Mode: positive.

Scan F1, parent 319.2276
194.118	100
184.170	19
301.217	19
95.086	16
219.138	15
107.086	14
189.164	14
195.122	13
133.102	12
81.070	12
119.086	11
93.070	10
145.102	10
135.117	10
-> Composition C20H31O3+; not identified further. Much of the strong signal is not assigned to this ion.

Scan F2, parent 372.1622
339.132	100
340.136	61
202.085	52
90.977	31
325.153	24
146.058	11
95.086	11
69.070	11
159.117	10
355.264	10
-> Neutral losses: CH4O to 340.136. By mass alone: 159.117 C12H15+, 95.086 C7H11+, 69.070 C5H9+. No confident formula. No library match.

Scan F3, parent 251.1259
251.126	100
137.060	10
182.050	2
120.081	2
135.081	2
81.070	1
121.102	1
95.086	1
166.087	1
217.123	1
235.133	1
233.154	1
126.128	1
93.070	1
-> By mass alone: 121.102 C9H13+, 120.081 C8H10N+, 95.086 C7H11+, 93.070 C7H9+, 81.070 C6H9+. No confident formula. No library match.

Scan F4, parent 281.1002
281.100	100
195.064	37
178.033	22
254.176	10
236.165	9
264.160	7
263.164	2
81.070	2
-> Tentative composition C12H18NaO6+.

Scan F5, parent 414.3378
414.338	100	C27H44NO2+ (precursor)
112.076	5	C6H10NO+
168.102	2	C9H14NO2+
81.070	1	C6H9+
95.086	1	C7H11+
293.212	1
228.106	1
290.139	1
107.086	1	C8H11+
121.102	1	C9H13+
98.097	1	C6H12N+
315.196	1
84.081	1	C5H10N+
132.012	1
-> Tentative composition C27H44NO2+. Confidence 0.63.

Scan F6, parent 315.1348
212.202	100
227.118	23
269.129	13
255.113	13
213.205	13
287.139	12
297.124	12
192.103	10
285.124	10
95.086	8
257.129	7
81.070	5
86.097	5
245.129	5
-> Neutral losses: H2O to 297.124, CO to 287.139, CH2O2 to 269.129, C2H4O2 to 255.113. By mass alone: 95.086 C7H11+, 86.097 C5H12N+, 81.070 C6H9+. No confident formula. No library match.

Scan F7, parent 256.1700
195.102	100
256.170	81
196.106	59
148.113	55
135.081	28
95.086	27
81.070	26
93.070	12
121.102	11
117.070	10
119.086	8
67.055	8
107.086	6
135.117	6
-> Tentative composition C17H22NO+.

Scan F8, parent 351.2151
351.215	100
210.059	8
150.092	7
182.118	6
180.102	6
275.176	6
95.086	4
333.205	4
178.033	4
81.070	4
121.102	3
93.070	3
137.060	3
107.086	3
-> Composition C18H32NaO5+; not identified further. This ion alone may not settle the call.

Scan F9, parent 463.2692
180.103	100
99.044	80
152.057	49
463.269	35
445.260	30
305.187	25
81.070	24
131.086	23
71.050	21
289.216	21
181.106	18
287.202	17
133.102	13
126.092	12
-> Neutral losses: H2O to 445.260. By mass alone: 133.102 C10H13+, 131.086 C10H11+, 126.092 C7H12NO+, 99.044 C5H7O2+, 81.070 C6H9+, 71.050 C4H7O+. No confident formula. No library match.

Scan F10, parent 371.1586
339.132	100	C17H20N2NaO4+
340.136	20
371.159	12	C18H24N2NaO5+ (precursor)
202.085	6	C10H13NNaO2+
90.977	5
329.184	4
-> Tentative composition C18H24N2NaO5+. Confidence 0.64.

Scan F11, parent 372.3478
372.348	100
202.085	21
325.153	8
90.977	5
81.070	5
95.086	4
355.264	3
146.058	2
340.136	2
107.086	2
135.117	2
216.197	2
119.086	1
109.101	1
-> Tentative composition C22H46NO3+. This spectrum alone may not be enough to confirm it.

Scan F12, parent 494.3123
180.102	100	C10H14NO2+
312.196	64
376.213	37	C21H30NO5+
330.207	35	C20H28NO3+
338.124	31	C16H20NO7+
287.165	31	C18H23O3+
81.070	29	C6H9+
95.086	25	C7H11+
182.082	23	C9H12NO3+
151.112	23	C10H15O+
304.191	19	C18H26NO3+
245.154	19	C16H21O2+
313.181	19
165.055	18	C9H9O3+
-> Tentative composition C27H44NO7+. This spectrum alone may not be enough to confirm it. Confidence 0.70.

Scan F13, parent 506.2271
202.085	100	C10H13NNaO2+
506.228	89	C26H33N3NaO6+ (precursor)
313.153	65	C16H22N2NaO3+
180.102	38	C10H14NO2+
216.063	36	C10H11NNaO3+
337.153	29	C18H22N2NaO3+
315.168	24	C16H24N2NaO3+
107.086	21	C8H11+
148.074	20	C7H11NNaO+
121.102	18	C9H13+
109.101	16	C8H13+
95.086	16	C7H11+
325.153	16	C17H22N2NaO3+
81.070	15	C6H9+
-> Ion C26H33N3NaO6+, likely [M+Na]+ of C26H33N3O6; structure open. Confidence 0.74.

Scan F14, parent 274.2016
256.134	100
189.055	89
69.034	81	C4H5O+
105.070	80	C8H9+
228.139	58
146.061	55
133.102	49	C10H13+
119.086	34	C9H11+
81.070	30	C6H9+
95.086	25	C7H11+
121.102	13	C9H13+
112.076	12	C6H10NO+
190.059	10
-> Tentative composition C14H28NO4+. This spectrum alone may not be enough to confirm it. Confidence 0.78.

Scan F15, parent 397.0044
204.033	100
220.028	98	C10H7ClN3O+
267.995	68	C10H7ClN3O2S+
206.030	19
169.064	9
130.017	8	C4H5ClN3+
397.005	8	C14H11Cl2N6O2S+ (precursor)
269.992	7
222.025	7
-> Ion C14H11Cl2N6O2S+, likely [M+H]+ of C14H10Cl2N6O2S; structure open. Likely class: Benzene and substituted derivatives. Confidence 0.76.

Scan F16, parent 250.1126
182.050	100	C6H8N5S+
250.112	58	C11H16N5S+ (precursor)
194.050	16	C7H8N5S+
69.070	13	C5H9+
183.054	6
-> Tentatively N-(3-methylbut-2-enyl)-2-methylsulfanyl-7H-purin-6-amine, CSc1nc(NCC=C(C)C)c2[nH]cnc2n1 (C11H15N5S, [M+H]+). Confidence 0.62.
Chance of each structure for C11H15N5S [M+H]+: N-(3-methylbut-2-enyl)-2-methylsulfanyl-7H-purin-6-amine, CSc1nc(NCC=C(C)C)c2[nH]cnc2n1, p=62%; not listed, p=38%

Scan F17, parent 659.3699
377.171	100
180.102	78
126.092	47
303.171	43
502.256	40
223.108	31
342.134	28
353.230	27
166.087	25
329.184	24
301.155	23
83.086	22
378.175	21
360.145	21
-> By mass alone: 126.092 C7H12NO+, 83.086 C6H11+. Candidate ion formulas, none certain: C39H51N2O7+ (90% of fragment height). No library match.

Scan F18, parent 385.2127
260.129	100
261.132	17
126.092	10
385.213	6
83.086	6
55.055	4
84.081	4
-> Candidate ion formulas, none certain: C22H29N2O4+ (90% of fragment height). If right, neutral C22H28N2O4, [M+H]+. Under C22H29N2O4+: fragment formulas: 260.129 C15H18NO3+, 126.092 C7H12NO+, 84.081 C5H10N+, 83.086 C6H11+, 55.055 C4H7+. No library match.

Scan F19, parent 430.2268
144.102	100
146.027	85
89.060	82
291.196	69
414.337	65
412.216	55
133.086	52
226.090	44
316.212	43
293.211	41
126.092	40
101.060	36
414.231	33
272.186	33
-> Neutral losses: H2O to 412.216. Candidate ion formulas, none certain: C21H36NO6S+ (94% of fragment height). Under C21H36NO6S+: assigned ions: 412.216 C21H34NO5S+, 316.212 C16H30NO5+, 293.211 C18H29O3+, 291.196 C18H27O3+, 272.186 C14H26NO4+, 226.090 C11H16NO2S+, 146.027 C5H8NO2S+, 144.102 C7H14NO2+, 126.092 C7H12NO+, 101.060 C5H9O2+. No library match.

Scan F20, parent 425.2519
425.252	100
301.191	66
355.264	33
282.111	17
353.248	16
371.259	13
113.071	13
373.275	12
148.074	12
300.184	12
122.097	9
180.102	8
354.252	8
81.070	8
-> Tentative composition C21H38NaO7+. This ion alone may not settle the call. Much of the strong signal is not assigned to this ion.

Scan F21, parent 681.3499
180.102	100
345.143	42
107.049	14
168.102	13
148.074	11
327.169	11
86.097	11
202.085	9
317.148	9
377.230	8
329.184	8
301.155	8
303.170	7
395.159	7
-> By mass alone: 168.102 C9H14NO2+, 107.049 C7H7O+, 86.097 C5H12N+. No confident formula. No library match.

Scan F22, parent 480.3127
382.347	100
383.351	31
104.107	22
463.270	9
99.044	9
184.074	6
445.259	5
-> By mass alone: 104.107 C5H14NO+, 99.044 C5H7O2+. No confident formula. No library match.

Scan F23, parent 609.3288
180.102	100	C10H14NO2+
303.171	33	C17H23N2O3+
181.106	10
124.076	8	C7H10NO+
304.174	7
-> Tentative composition C33H45N4O7+. Likely class: Tetrapyrroles and derivatives. Confidence 0.87.

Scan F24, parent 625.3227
180.102	100	C10H14NO2+
301.155	20	C17H21N2O3+
210.113	15	C11H16NO3+
192.103	15	C11H14NO2+
303.171	14	C17H23N2O3+
333.182	13	C18H25N2O4+
500.240	13	C26H34N3O7+
168.102	12	C9H14NO2+
208.098	12	C11H14NO3+
126.092	12	C7H12NO+
289.155	10	C16H21N2O3+
333.146	10	C17H21N2O5+
124.076	10	C7H10NO+
206.082	10	C11H12NO3+
-> Tentative composition C33H45N4O8+. This ion alone may not settle the call. Confidence 0.60.

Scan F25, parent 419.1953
419.195	100	C23H28N2NaO4+ (precursor)
294.110	46	C16H17NNaO3+
188.069	15	C9H11NNaO2+
147.066	9	C6H11O4+
295.114	9
295.144	3	C18H19N2O2+
-> Tentative composition C23H28N2NaO4+. Confidence 0.60.

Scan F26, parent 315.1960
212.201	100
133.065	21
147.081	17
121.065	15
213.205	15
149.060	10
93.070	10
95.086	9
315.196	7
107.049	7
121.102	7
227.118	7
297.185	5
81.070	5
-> Composition C20H27O3+; not identified further. This ion alone may not settle the call. Much of the strong signal is not assigned to this ion.

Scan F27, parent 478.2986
380.332	100	C27H42N+
382.348	45	C27H44N+
478.299	38	C27H44NO4S+ (precursor)
381.335	31
398.342	30	C27H44NO+
104.107	22	C5H14NO+
399.346	10
184.074	6
-> Tentative composition C27H44NO4S+. Likely class: Steroids and steroid derivatives. Confidence 0.63.

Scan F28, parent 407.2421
407.241	100	C21H36NaO6+ (precursor)
347.220	20	C19H32NaO4+
281.136	14	C13H22NaO5+
279.157	13	C14H24NaO4+
353.248	13
371.259	9
349.235	8	C19H34NaO4+
81.070	7	C6H9+
255.160	5	C14H23O4+
195.139	4	C12H19O2+
354.251	4
93.070	4	C7H9+
221.045	3
213.164	3	C16H21+
-> Ion C21H36NaO6+, likely [M+Na]+ of C21H36O6; structure open. Confidence 0.89.

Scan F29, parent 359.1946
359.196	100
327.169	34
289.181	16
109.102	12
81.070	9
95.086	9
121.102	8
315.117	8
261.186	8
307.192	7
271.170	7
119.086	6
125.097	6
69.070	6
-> Neutral losses: CH4O to 327.169. By mass alone: 125.097 C8H13O+, 121.102 C9H13+, 119.086 C9H11+, 109.102 C8H13+, 95.086 C7H11+, 81.070 C6H9+, 69.070 C5H9+. No confident formula. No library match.
